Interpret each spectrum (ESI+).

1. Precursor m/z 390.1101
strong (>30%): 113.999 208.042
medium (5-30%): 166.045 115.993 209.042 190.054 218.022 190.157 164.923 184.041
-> [M+H]+ of C18H19N3O5S; probably cefprozil, CC=CC1=C(C(=O)O)N2C(=O)C(NC(=O)C(N)c3ccc(O)cc3)C2SC1 or a near isomer. tR 135 s.
Peaks:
113.999 C4H4NOS+
190.054 C7H12NO3S+
208.042 C10H10NO2S+
218.022 C6H8N3O4S+
Candidates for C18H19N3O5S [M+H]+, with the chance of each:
0.86 cefprozil, CC=CC1=C(C(=O)O)N2C(=O)C(NC(=O)C(N)c3ccc(O)cc3)C2SC1
0.03 CCC1OC(=O)C2=C1CSC1C(NC(=O)C(N)c3ccc(O)cc3)C(=O)N21
0.11 other

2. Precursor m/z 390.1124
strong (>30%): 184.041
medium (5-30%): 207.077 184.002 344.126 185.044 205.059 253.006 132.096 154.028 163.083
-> [M+H]+ of C18H19N3O5S; probably cefprozil, CC=CC1=C(C(=O)O)N2C(=O)C(NC(=O)C(N)c3ccc(O)cc3)C2SC1 or a near isomer. tR 158 s.
Peaks:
205.059 C10H9N2O3+
207.077 C10H11N2O3+
344.126 C17H18N3O5+
Candidates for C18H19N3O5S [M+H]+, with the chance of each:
0.83 cefprozil, CC=CC1=C(C(=O)O)N2C(=O)C(NC(=O)C(N)c3ccc(O)cc3)C2SC1
0.04 CCC1OC(=O)C2=C1CSC(C1NC(=O)C(c3ccc(O)cc3)NC1=O)N2
0.13 other

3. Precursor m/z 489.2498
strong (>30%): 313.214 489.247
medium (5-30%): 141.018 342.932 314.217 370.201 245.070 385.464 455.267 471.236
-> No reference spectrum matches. Tentative formulas, best first: C28H33N4O4+ (48% of fragment height). Losses from the precursor: H2O to 471.236, C6H8O6 to 313.214. tR 229 s.

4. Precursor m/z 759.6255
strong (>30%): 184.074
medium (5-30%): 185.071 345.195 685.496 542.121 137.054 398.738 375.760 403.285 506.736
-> Ion formula probably C43H86N2O6P+. What was isolated is the M+2 isotope of that ion. tR 296 s.

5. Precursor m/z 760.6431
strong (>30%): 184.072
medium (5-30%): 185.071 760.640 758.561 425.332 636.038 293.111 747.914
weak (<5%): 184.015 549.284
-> Likely the lipid SM 38:1;O2 (C43H87N2O6P, [M+H]+). What was isolated is the M+1 isotope of that ion. tR 307 s.

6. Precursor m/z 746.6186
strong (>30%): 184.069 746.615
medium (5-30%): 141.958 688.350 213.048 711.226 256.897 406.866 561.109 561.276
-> Ion formula probably C41H85N3O6P+. Another ion of the same compound would help confirm this. tR 312 s.

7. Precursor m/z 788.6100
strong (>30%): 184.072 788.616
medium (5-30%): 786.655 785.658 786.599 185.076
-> Likely the lipid PC 36:1 (C44H86NO8P, [M+H]+). tR 328 s.
Peaks:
184.072 C5H15NO4P+
788.616 precursor

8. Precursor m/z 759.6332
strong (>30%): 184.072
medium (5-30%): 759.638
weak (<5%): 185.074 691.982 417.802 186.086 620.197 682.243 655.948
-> [M+H]+ of SM 38:1;O2, C43H87N2O6P. A better scan would help confirm this. tR 332 s.
Peaks:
184.072 C5H15NO4P+
759.638 precursor

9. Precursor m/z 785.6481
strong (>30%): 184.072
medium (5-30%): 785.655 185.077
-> C45H90N2O6P+; most likely C45H89N2O6P as [M+H]+. No structure assigned. Likely class: Sphingolipids. tR 339 s.
Peaks:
184.072 C5H15NO4P+
785.655 precursor

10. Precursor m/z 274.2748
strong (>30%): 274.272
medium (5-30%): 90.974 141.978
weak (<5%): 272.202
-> Ion formula probably C16H36NO2+. tR 349 s.

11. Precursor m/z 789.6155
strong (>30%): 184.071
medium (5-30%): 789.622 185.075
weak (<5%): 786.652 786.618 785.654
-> A weak lead: PC 36:1, C44H86NO8P, [M+H]+. What was isolated is the M+1 isotope of that ion. tR 356 s.

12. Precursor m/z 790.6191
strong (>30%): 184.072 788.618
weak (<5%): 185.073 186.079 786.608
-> Ion formula probably C44H87NO8P+. What was isolated is the M+2 isotope of that ion. tR 362 s.

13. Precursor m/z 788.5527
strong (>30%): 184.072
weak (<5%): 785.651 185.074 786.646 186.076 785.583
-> Likely the lipid PS 36:2 (C42H78NO10P, [M+H]+). tR 367 s.
Peaks:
184.072 C5H15NO4P+

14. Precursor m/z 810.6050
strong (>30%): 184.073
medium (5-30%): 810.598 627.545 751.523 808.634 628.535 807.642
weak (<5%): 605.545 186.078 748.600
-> C46H85NO8P+; most likely C46H84NO8P as [M+H]+. No structure assigned. tR 372 s.
Peaks:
184.073 C5H15NO4P+
751.523 C43H76O8P+
810.598 precursor

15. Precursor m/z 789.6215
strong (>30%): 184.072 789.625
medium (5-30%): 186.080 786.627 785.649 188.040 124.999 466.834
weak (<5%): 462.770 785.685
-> A weak lead: PC 36:1, C44H86NO8P, [M+H]+. What was isolated is the M+1 isotope of that ion. tR 442 s.

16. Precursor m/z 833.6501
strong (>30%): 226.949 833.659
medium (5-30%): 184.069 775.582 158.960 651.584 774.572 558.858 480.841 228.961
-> Ion formula probably C47H91N2NaO6P+. Another ion of the same compound would help confirm this. tR 448 s.

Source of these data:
Sample origin: Homo sapiens
MS platform: maXis
Preparation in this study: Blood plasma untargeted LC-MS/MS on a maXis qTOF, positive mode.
Run details: treatment: probe drugs (omeprazole, dextromethorphan, caffeine, midazolam); clinical group: after antibiotics; material: blood plasma; method: LC-MS/MS positive mode maXis; time: 030 min after dosing
Project: INN - Drug Metabolism Blood
Keywords: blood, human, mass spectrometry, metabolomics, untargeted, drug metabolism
